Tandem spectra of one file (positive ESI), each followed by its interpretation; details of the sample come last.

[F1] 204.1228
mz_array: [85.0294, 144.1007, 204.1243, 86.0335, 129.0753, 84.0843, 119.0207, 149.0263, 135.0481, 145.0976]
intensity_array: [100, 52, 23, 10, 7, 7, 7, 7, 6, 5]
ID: The ion is C9H18NO4+. A better scan would help confirm this. Retention 0.3 min.

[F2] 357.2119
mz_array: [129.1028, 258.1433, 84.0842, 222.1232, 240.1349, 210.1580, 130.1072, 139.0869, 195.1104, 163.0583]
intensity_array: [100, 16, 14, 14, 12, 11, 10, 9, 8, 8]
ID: Ion C16H29N4O5+, likely [M+H]+ of C16H28N4O5; structure open. A better scan would help confirm this. Confidence 0.71. Retention 0.7 min.

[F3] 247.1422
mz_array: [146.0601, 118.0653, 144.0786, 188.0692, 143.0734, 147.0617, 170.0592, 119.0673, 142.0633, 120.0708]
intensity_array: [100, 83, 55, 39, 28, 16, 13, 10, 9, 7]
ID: Precursor loses C3H9N to 188.0692. Retention 1.3 min.

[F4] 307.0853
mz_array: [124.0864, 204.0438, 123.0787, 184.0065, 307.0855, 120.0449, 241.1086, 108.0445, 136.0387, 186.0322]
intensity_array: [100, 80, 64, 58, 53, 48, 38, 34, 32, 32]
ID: Fragment formulas: 204.0438 C6H10N3O3S+, 184.0065 C7H6NO3S+, 124.0864 C6H10N3+. [M+H]+ of C13H14N4O3S, probably Cc1cc(C)nc(NS(=O)(=O)c2ccc(NC=O)cc2)n1. Confidence 0.70. Retention 2.6 min.
Structure candidates for C13H14N4O3S [M+H]+, most likely first: 0.70 Cc1cc(C)nc(NS(=O)(=O)c2ccc(NC=O)cc2)n1 | 0.30 not listed

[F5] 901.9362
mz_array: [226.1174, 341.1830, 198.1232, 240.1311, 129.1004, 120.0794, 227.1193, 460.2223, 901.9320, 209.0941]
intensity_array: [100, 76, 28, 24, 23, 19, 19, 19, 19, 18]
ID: Unassigned. Retention 2.9 min.

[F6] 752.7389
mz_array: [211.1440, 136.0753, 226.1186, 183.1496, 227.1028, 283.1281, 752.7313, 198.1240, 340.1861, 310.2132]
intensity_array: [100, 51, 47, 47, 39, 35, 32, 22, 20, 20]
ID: By mass alone: 136.0753 C8H10NO+. Retention 3.6 min.

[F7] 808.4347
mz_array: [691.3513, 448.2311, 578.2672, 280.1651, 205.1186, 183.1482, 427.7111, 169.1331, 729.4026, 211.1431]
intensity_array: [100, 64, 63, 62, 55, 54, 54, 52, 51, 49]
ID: By mass alone: 169.1331 C9H17N2O+. Retention 3.6 min.

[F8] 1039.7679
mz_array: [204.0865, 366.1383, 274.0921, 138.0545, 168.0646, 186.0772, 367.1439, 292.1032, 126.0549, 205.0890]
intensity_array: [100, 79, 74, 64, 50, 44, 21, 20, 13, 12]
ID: By mass alone: 138.0545 C7H8NO2+, 126.0549 C6H8NO2+. Retention 3.8 min.

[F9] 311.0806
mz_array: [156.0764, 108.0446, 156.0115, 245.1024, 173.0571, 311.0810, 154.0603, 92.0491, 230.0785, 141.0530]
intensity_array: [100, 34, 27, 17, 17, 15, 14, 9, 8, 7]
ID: Main product ions: 245.1024 C12H13N4O2+, 156.0764 C6H10N3O2+, 156.0115 C6H6NO2S+, 154.0603 C6H8N3O2+, 108.0446 C6H6NO+, 92.0491 C6H6N+. [M+H]+ of C12H14N4O4S, probably Sulfadimethoxine, COc1cc(NS(=O)(=O)c2ccc(N)cc2)nc(OC)n1. Class: Benzene and substituted derivatives. Confidence 0.78. Retention 3.9 min.
Structure candidates for C12H14N4O4S [M+H]+, most likely first: 0.78 Sulfadimethoxine, COc1cc(NS(=O)(=O)c2ccc(N)cc2)nc(OC)n1 | 0.09 sulphamoprine, COc1cc(OC)nc(NS(=O)(=O)c2ccc(N)cc2)n1 | 0.05 Sulfadoxine, COc1ncnc(NS(=O)(=O)c2ccc(N)cc2)c1OC | 0.08 not listed

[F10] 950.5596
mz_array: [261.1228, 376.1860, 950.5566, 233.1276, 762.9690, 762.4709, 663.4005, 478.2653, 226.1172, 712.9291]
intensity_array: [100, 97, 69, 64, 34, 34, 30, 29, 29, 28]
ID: Not annotated. Retention 3.9 min.

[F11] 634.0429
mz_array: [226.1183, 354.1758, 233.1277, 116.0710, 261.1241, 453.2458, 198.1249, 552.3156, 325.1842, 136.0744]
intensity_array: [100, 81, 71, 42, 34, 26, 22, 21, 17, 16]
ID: No confident match or formula. Retention 3.9 min.

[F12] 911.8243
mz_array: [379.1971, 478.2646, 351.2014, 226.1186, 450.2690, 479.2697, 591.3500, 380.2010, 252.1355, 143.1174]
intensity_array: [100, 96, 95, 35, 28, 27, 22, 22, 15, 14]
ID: By mass alone: 143.1174 C7H15N2O+. Retention 4.1 min.

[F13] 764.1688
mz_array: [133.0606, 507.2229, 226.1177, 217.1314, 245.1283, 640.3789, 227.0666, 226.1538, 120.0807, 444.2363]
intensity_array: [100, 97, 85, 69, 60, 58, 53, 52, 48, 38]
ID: By mass alone: 120.0807 C8H10N+. Retention 4.2 min.

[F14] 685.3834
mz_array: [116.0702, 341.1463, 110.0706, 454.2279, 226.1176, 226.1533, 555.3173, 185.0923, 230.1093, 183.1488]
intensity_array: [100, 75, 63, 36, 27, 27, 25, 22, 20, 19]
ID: By mass alone: 116.0702 C5H10NO2+, 110.0706 C5H8N3+. Retention 4.3 min.

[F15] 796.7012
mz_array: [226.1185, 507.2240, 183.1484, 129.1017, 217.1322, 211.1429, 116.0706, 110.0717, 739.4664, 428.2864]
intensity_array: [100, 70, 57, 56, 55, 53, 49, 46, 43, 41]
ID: By mass alone: 129.1017 C6H13N2O+, 116.0706 C5H10NO2+. Retention 4.7 min.

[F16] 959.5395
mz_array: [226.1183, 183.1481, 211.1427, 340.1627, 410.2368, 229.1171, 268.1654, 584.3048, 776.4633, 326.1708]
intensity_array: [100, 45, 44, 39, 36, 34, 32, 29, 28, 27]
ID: No annotation. Retention 4.9 min.

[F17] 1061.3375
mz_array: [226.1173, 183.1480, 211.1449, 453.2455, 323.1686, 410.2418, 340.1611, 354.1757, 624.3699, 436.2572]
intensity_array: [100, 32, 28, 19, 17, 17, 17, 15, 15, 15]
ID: No annotation. Retention 5.1 min.

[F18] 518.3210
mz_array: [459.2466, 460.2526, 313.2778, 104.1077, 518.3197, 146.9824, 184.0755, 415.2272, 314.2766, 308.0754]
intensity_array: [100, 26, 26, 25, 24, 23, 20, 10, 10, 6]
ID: Probably LPC 16:0, C24H50NO7P, as [M+Na]+. A better scan would help confirm this. Confidence 0.71. Retention 6.5 min.

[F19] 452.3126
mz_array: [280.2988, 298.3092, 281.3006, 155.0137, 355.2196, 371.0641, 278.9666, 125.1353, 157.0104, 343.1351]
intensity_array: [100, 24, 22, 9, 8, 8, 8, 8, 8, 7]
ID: Assigned ions: 298.3092 C19H40NO+, 280.2988 C19H38N+. Ion formula probably C22H47NO6P+. Confidence 0.80. Retention 6.9 min.

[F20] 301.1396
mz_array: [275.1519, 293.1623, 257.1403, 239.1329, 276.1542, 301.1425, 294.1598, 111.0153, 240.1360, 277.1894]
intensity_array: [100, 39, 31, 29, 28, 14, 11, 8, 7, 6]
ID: Ion formula probably C16H22NaO4+. Another ion of the same compound would help confirm this. Much of the strong signal is not assigned to this ion. Retention 6.9 min.

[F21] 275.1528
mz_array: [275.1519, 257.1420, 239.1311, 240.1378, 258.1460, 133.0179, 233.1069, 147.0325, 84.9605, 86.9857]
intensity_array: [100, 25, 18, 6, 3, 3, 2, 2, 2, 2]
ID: Precursor loses H2O to 257.1420, 2 H2O to 239.1311. Retention 7.0 min.

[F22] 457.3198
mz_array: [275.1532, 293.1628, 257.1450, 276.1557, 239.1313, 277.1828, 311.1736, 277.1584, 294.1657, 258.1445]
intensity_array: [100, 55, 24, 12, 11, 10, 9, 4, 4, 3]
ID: Candidate ion formulas, none certain: C23H45N4O3S+, score 0.09. Retention 7.0 min.

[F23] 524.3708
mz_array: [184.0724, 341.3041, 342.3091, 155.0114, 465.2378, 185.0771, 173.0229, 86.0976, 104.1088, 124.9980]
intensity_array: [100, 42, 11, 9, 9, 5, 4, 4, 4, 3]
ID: The ion is C26H55NO7P+. A better scan would help confirm this. Confidence 0.98. Retention 7.0 min.

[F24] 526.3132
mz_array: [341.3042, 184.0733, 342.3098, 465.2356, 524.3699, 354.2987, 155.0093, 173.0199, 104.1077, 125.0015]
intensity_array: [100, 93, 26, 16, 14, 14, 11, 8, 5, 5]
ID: Tentatively the lipid LPS 18:0 (C24H48NO9P, [M+H]+). Confidence 0.57. Retention 7.1 min.

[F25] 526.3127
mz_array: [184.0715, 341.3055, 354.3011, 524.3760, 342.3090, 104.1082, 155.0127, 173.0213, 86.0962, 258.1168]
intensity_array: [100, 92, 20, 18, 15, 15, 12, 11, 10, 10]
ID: Assigned ions: 341.3055 C21H41O3+, 173.0213 C3H10O6P+, 86.0962 C5H12N+. The ion is C24H49NO9P+. Retention 7.3 min.

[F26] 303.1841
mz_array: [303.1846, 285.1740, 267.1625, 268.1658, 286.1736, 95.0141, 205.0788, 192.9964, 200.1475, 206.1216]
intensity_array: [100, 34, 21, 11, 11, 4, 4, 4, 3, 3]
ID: Precursor loses H2O to 285.1740, 2 H2O to 267.1625. Retention 7.7 min.

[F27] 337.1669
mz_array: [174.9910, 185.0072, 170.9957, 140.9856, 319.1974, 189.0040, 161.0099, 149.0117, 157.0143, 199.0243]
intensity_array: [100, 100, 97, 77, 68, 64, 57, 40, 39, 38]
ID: Reads as metal adduct ion. Confidence 0.71. Retention 8.1 min.

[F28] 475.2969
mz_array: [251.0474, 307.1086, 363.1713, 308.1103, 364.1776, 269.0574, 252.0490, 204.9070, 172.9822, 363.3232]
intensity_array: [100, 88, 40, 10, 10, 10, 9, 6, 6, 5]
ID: Assigned ions: 363.1713 C20H28O4P+, 307.1086 C16H20O4P+. Ion C28H44O4P+, likely [M+H]+ of C28H43O4P; structure open. Retention 8.2 min.

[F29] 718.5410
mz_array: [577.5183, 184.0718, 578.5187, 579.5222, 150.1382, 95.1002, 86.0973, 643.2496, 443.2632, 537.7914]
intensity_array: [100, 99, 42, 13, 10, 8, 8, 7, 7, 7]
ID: The ion is C39H77NO8P+. Class: Glycerophospholipids. A better scan would help confirm this. Confidence 0.94. Retention 8.5 min.

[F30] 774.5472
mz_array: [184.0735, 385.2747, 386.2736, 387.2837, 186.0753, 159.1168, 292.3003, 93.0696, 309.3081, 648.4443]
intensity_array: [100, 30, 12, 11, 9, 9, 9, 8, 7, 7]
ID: By mass alone: 159.1168 C12H15+, 93.0696 C7H9+. Retention 8.9 min.

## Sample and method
Organism: Homo sapiens
Acquired on: maXis
Material: breast milk
Method: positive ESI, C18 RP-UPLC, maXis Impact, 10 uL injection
Extract: methanol-water (4:1)
Clinical group: healthy
Accession: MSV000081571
